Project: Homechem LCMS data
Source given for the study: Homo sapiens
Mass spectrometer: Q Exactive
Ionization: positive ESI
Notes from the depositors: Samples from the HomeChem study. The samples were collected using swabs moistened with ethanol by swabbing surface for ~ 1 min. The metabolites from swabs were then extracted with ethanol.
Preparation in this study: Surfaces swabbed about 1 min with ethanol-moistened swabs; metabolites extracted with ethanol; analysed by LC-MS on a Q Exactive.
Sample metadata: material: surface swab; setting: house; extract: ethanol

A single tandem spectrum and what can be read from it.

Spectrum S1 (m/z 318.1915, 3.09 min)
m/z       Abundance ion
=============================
98.060    6
99.044    18        C5H7O2+
116.070   6
128.071   7
146.081   100
165.091   4         C10H13O2+ (C5H15NO4 lost)
183.102   5         C10H15O3+ (C5H13NO3 lost)
283.154   5         C15H23O5+ (H2O + NH3 lost)
318.191   62        precursor
Annotation: Composition C15H28NO6+; not identified further. This scan alone may not settle the call. (p = 0.92)
